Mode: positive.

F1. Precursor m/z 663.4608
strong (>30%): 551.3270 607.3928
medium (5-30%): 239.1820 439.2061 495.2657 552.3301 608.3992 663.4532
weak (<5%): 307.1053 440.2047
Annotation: [M+H]+ of C42H63O4P, probably Tris(2,4-di-tert-butylphenyl)phosphate, CC(C)(C)c1ccc(OP(=O)(Oc2ccc(C(C)(C)C)cc2C(C)(C)C)Oc2ccc(C(C)(C)C)cc2C(C)(C)C)c(C(C)(C)C)c1. Eluted at 10.3 min.
Chance of each structure for C42H63O4P [M+H]+: Tris(2,4-di-tert-butylphenyl)phosphate, CC(C)(C)c1ccc(OP(=O)(Oc2ccc(C(C)(C)C)cc2C(C)(C)C)Oc2ccc(C(C)(C)C)cc2C(C)(C)C)c(C(C)(C)C)c1: 87%; not listed: 13%
Annotated peaks: 663.4532: precursor; 608.3992: C38H57O4P+•; 607.3928: C38H56O4P+ loss of C4H8; 551.3270: C34H48O4P+; 495.2657: C30H40O4P+

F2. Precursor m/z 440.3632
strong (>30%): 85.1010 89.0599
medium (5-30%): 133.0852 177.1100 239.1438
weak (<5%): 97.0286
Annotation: Tentatively CCCCCCCCCCOCCOCCOCCOCCOCCOCCO or a related isomer (C22H46O7, [M+NH4]+). Likely class: Organooxygen compounds. Eluted at 10.1 min.
Chance of each structure for C22H46O7 [M+NH4]+: CCCCCCCCCCOCCOCCOCCOCCOCCOCCO: 30%; not listed: 70%
Annotated peaks: 133.0852: C6H13O3+; 97.0286: C5H5O2+; 89.0599: C4H9O2+; 85.1010: C6H13+

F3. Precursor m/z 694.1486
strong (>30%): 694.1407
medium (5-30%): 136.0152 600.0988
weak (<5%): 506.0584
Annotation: Likely formula C36H30N3O6P3 ([M+H]+, ion C36H31N3O6P3+). Eluted at 9.9 min.
Chance of each structure for C36H30N3O6P3 [M+H]+: c1ccc(OP2(Oc3ccccc3)=NP(Oc3ccccc3)(Oc3ccccc3)=NP(Oc3ccccc3)(Oc3ccccc3)=N2)cc1: 43%; Oc1ccc(P2(c3ccc(O)cc3)=NP(Oc3ccccc3)(Oc3ccccc3)=NP(Oc3ccccc3)(Oc3ccccc3)=N2)cc1: 7%; Oc1ccc(P2(c3ccc(O)cc3)=NP(Oc3ccccc3)(Oc3ccccc3)=NP(c3ccc(O)cc3)(c3ccc(O)cc3)=N2)cc1: 4%; not listed: 46%
Annotated peaks: 694.1407: precursor; 600.0988: C30H25N3O5P3+ loss of C6H6O; 136.0152: C3H7NO3P+

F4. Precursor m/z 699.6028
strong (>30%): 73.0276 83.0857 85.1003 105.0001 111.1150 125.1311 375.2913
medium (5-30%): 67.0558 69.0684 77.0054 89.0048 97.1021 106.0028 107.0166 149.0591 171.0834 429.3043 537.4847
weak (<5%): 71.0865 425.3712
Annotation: Best ion formula, uncertain: C42H83O5S+. Eluted at 10.5 min.
Chance of each structure for C42H82O5S [M+H]+: octadecyl 3-(3-octadecoxy-3-oxopropyl)sulfinylpropanoate, CCCCCCCCCCCCCCCCCCOC(=O)CCS(=O)CCC(=O)OCCCCCCCCCCCCCCCCCC: 23%; CC(C)CCCCCCCCCCCCCCCOC(=O)CC[S+]([O-])CCC(=O)OCCCCCCCCCCCCCCCC(C)C (in silico): 3%; not listed: 74%
Annotated peaks: 537.4847: C34H65O4+; 429.3043: C24H45O4S+; 171.0834: C9H15OS+; 149.0591: C9H9O2+; 107.0166: C3H7O2S+; 105.0001: C3H5O2S+; 97.1021: C7H13+; 89.0048: C3H5OS+; 85.1003: C6H13+; 83.0857: C6H11+; 77.0054: C2H5OS+; 73.0276: C3H5O2+; 71.0865: C5H11+

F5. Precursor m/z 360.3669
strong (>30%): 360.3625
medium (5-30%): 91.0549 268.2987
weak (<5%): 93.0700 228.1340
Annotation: [M]+ of C25H46N; probably Cetalkonium, CCCCCCCCCCCCCCCC[N+](C)(C)Cc1ccccc1 or a near isomer. Likely class: Benzene and substituted derivatives. Eluted at 10.6 min.
Chance of each structure for C25H46N [M]+: Cetalkonium, CCCCCCCCCCCCCCCC[N+](C)(C)Cc1ccccc1: 84%; not listed: 16%
Annotated peaks: 360.3625: precursor; 268.2987: C18H38N+ loss of C7H8; 93.0700: C7H9+; 91.0549: C7H7+

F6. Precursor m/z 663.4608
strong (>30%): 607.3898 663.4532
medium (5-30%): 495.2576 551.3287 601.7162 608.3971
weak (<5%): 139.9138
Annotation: [M+H]+ of C42H63O4P, probably Tris(2,4-di-tert-butylphenyl)phosphate, CC(C)(C)c1ccc(OP(=O)(Oc2ccc(C(C)(C)C)cc2C(C)(C)C)Oc2ccc(C(C)(C)C)cc2C(C)(C)C)c(C(C)(C)C)c1. Eluted at 10.0 min.
Chance of each structure for C42H63O4P [M+H]+: Tris(2,4-di-tert-butylphenyl)phosphate, CC(C)(C)c1ccc(OP(=O)(Oc2ccc(C(C)(C)C)cc2C(C)(C)C)Oc2ccc(C(C)(C)C)cc2C(C)(C)C)c(C(C)(C)C)c1: 86%; not listed: 14%
Annotated peaks: 663.4532: precursor; 608.3971: C38H57O4P+•; 607.3898: C38H56O4P+ loss of C4H8; 551.3287: C34H48O4P+

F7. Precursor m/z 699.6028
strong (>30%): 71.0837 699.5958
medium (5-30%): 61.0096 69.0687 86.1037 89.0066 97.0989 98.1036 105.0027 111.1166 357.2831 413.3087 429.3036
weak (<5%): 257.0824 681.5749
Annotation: Low-mass fragments fit 111.1166 C8H15+, 69.0687 C5H9+. Eluted at 10.3 min.

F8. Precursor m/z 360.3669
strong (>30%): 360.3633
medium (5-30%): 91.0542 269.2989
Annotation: [M]+ of C25H46N; probably Cetalkonium, CCCCCCCCCCCCCCCC[N+](C)(C)Cc1ccccc1 or a near isomer. This scan alone may not settle the call. Eluted at 9.0 min.
Chance of each structure: Cetalkonium, CCCCCCCCCCCCCCCC[N+](C)(C)Cc1ccccc1 as [M]+: 43%; N-benzyl-7-methyl-N-(7-methyloctyl)octan-1-amine, CC(C)CCCCCCN(CCCCCCC(C)C)Cc1ccccc1 as [M+H]+: 4%; N-benzyl-N-methylheptadecan-1-amine, CCCCCCCCCCCCCCCCCN(C)Cc1ccccc1 as [M+H]+: 4%; not listed: 49%
Annotated peaks: 360.3633: precursor; 91.0542: C7H7+

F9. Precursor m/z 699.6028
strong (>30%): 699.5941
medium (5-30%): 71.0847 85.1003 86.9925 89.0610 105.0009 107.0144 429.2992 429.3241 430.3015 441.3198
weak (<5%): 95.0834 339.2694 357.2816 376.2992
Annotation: Best ion formula, uncertain: C42H83O5S+. This scan alone may not settle the call. Eluted at 10.0 min.

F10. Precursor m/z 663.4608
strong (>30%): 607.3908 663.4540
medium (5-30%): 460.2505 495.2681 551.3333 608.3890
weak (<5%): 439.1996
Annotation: [M+H]+ of C42H63O4P, probably Tris(2,4-di-tert-butylphenyl)phosphate, CC(C)(C)c1ccc(OP(=O)(Oc2ccc(C(C)(C)C)cc2C(C)(C)C)Oc2ccc(C(C)(C)C)cc2C(C)(C)C)c(C(C)(C)C)c1. Likely class: Organic phosphoric acids and derivatives. Eluted at 9.4 min.
Chance of each structure for C42H63O4P [M+H]+: Tris(2,4-di-tert-butylphenyl)phosphate, CC(C)(C)c1ccc(OP(=O)(Oc2ccc(C(C)(C)C)cc2C(C)(C)C)Oc2ccc(C(C)(C)C)cc2C(C)(C)C)c(C(C)(C)C)c1: 86%; not listed: 14%
Annotated peaks: 663.4540: precursor; 607.3908: C38H56O4P+ loss of C4H8; 495.2681: C30H40O4P+

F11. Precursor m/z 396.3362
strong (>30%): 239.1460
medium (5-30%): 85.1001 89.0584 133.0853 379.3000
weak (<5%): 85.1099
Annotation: The ion is C20H46NO6+. This scan alone may not settle the call. Much of the strong signal is not assigned to this ion. Eluted at 9.5 min.

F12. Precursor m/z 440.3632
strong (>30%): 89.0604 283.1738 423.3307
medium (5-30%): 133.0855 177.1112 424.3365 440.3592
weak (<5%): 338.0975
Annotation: Tentatively CCCCCCCCCCOCCOCCOCCOCCOCCOCCO or a related isomer (C22H46O7, [M+NH4]+). Eluted at 10.1 min.
Chance of each structure for C22H46O7 [M+NH4]+: CCCCCCCCCCOCCOCCOCCOCCOCCOCCO: 42%; CCCCCCCCC(C)OCCOCCOCCOCCOCCOCCO (in silico): 5%; CCCCCC(CCC)COCCOCCOCCOCCOCCOCCO: 5%; not listed: 48%
Annotated peaks: 440.3592: precursor; 423.3307: C22H47O7+ loss of NH3; 283.1738: C12H27O7+; 177.1112: C8H17O4+; 133.0855: C6H13O3+; 89.0604: C4H9O2+

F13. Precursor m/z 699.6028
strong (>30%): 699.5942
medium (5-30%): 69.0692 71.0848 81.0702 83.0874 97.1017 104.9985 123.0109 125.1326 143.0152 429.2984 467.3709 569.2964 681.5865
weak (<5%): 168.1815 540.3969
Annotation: Losses from the precursor: H2O to 681.5865. Low-mass fragments fit 125.1326 C9H17+, 97.1017 C7H13+, 81.0702 C6H9+, 71.0848 C5H11+, 69.0692 C5H9+. Eluted at 9.1 min.

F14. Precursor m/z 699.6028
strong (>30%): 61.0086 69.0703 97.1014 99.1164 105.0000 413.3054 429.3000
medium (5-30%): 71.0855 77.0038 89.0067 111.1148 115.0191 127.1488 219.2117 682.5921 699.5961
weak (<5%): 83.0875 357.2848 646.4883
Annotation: Low-mass fragments fit 127.1488 C9H19+, 99.1164 C7H15+, 97.1014 C7H13+, 71.0855 C5H11+, 69.0703 C5H9+. Eluted at 9.4 min.

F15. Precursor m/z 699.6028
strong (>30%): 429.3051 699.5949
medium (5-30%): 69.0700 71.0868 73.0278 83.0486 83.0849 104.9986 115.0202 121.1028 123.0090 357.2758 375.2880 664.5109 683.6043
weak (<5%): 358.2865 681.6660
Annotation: Low-mass fragments fit 83.0849 C6H11+, 73.0278 C3H5O2+, 69.0700 C5H9+. Eluted at 9.4 min.

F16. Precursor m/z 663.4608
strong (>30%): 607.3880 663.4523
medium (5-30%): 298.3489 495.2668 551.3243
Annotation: Tentatively Tris(2,4-di-tert-butylphenyl)phosphate, CC(C)(C)c1ccc(OP(=O)(Oc2ccc(C(C)(C)C)cc2C(C)(C)C)Oc2ccc(C(C)(C)C)cc2C(C)(C)C)c(C(C)(C)C)c1 (C42H63O4P, [M+H]+). Eluted at 10.5 min.
Chance of each structure for C42H63O4P [M+H]+: Tris(2,4-di-tert-butylphenyl)phosphate, CC(C)(C)c1ccc(OP(=O)(Oc2ccc(C(C)(C)C)cc2C(C)(C)C)Oc2ccc(C(C)(C)C)cc2C(C)(C)C)c(C(C)(C)C)c1: 65%; CC(C)(C)c1cc(OP(=O)(Oc2ccc(C(C)(C)C)cc2C(C)(C)C)Oc2ccc(C(C)(C)C)cc2C(C)(C)C)cc(C(C)(C)C)c1: 6%; tris[3,5-di(butan-2-yl)phenyl] phosphate, CCC(C)c1cc(OP(=O)(Oc2cc(C(C)CC)cc(C(C)CC)c2)Oc2cc(C(C)CC)cc(C(C)CC)c2)cc(C(C)CC)c1: 4%; tris(2,5-ditert-butylphenyl) phosphate, CC(C)(C)c1ccc(C(C)(C)C)c(OP(=O)(Oc2cc(C(C)(C)C)ccc2C(C)(C)C)Oc2cc(C(C)(C)C)ccc2C(C)(C)C)c1: 3%; not listed: 22%
Annotated peaks: 663.4523: precursor; 607.3880: C38H56O4P+ loss of C4H8; 551.3243: C34H48O4P+; 495.2668: C30H40O4P+

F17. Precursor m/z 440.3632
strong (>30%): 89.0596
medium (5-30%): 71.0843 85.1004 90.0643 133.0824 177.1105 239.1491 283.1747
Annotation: Tentatively CCCCCCCCCCOCCOCCOCCOCCOCCOCCO or a related isomer (C22H46O7, [M+NH4]+). Eluted at 9.8 min.
Chance of each structure for C22H46O7 [M+NH4]+: CCCCCCCCCCOCCOCCOCCOCCOCCOCCO: 61%; CC(C)CCCCCCCOCCOCCOCCOCCOCCOCCO: 6%; not listed: 33%
Annotated peaks: 283.1747: C12H27O7+; 239.1491: C10H23O6+; 89.0596: C4H9O2+; 85.1004: C6H13+

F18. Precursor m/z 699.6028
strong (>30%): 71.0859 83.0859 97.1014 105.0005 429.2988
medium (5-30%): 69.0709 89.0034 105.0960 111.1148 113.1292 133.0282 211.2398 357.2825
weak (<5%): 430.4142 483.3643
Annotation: Best ion formula, uncertain: C42H83O5S+. Eluted at 9.1 min.
Chance of each structure for C42H82O5S [M+H]+: octadecyl 3-(3-octadecoxy-3-oxopropyl)sulfinylpropanoate, CCCCCCCCCCCCCCCCCCOC(=O)CCS(=O)CCC(=O)OCCCCCCCCCCCCCCCCCC: 9%; CCCCCCCCCCCCCCCCCCOC(=O)CCSCCC(=O)OCCCCCCCCCCCCCCCCCCO (in silico): 4%; CC(C)CCCCCCCCCCCCCCCOC(=O)CC[S+]([O-])CCC(=O)OCCCCCCCCCCCCCCCC(C)C (in silico): 4%; not listed: 83%
Annotated peaks: 357.2825: C21H41O2S+; 133.0282: C8H5O2+; 105.0005: C3H5O2S+; 97.1014: C7H13+; 83.0859: C6H11+; 71.0859: C5H11+

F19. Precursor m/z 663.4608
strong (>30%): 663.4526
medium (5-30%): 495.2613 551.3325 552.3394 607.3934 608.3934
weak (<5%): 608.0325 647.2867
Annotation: Best ion formula, uncertain: C42H64O4P+. This scan alone may not settle the call. Eluted at 10.3 min.

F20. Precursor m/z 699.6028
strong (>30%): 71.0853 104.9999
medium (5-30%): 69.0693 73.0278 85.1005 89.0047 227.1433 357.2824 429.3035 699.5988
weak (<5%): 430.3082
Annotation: Best ion formula, uncertain: C42H83O5S+. Eluted at 10.0 min.
Chance of each structure for C42H82O5S [M+H]+: octadecyl 3-(3-octadecoxy-3-oxopropyl)sulfinylpropanoate, CCCCCCCCCCCCCCCCCCOC(=O)CCS(=O)CCC(=O)OCCCCCCCCCCCCCCCCCC: 9%; CCCCCCCCCCCCCCCCCCOC(=O)CCSCCC(=O)OCCCCCCCCCCCCCCCCCCO (in silico): 4%; CC(C)CCCCCCCCCCCCCCCOC(=O)CC[S+]([O-])CCC(=O)OCCCCCCCCCCCCCCCC(C)C (in silico): 4%; not listed: 83%
Annotated peaks: 699.5988: precursor; 429.3035: C24H45O4S+; 357.2824: C21H41O2S+; 227.1433: C16H19O+; 104.9999: C3H5O2S+; 89.0047: C3H5OS+; 85.1005: C6H13+; 73.0278: C3H5O2+; 71.0853: C5H11+; 69.0693: C5H9+

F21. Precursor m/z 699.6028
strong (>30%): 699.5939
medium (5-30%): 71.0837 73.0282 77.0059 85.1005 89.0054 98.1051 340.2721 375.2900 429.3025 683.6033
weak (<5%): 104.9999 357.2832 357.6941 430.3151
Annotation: Best ion formula, uncertain: C42H83O5S+. This scan alone may not settle the call. Eluted at 9.7 min.
Chance of each structure for C42H82O5S [M+H]+: octadecyl 3-(3-octadecoxy-3-oxopropyl)sulfinylpropanoate, CCCCCCCCCCCCCCCCCCOC(=O)CCS(=O)CCC(=O)OCCCCCCCCCCCCCCCCCC: 24%; not listed: 76%
Annotated peaks: 699.5939: precursor; 429.3025: C24H45O4S+; 357.2832: C21H41O2S+; 104.9999: C3H5O2S+; 89.0054: C3H5OS+; 85.1005: C6H13+; 77.0059: C2H5OS+; 73.0282: C3H5O2+

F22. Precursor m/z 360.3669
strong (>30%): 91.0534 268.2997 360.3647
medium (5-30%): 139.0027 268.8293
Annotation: Tentatively Cetalkonium, CCCCCCCCCCCCCCCC[N+](C)(C)Cc1ccccc1 or a related isomer (C25H46N, [M]+). Likely class: Benzene and substituted derivatives. Eluted at 9.8 min.
Chance of each structure for C25H46N [M]+: Cetalkonium, CCCCCCCCCCCCCCCC[N+](C)(C)Cc1ccccc1: 66%; benzyl-ethyl-methyl-pentadecylazanium, CCCCCCCCCCCCCCC[N+](C)(CC)Cc1ccccc1: 4%; not listed: 30%
Annotated peaks: 360.3647: precursor; 268.2997: C18H38N+ loss of C7H8; 91.0534: C7H7+

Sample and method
Mass spectrometer: 6560 Q-TOF LC/MS
Study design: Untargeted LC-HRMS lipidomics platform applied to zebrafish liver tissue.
Sample metadata: run type: pooled QC
Dataset: Lipidomics of zebrafish liver tissues
Tags: lipidomics
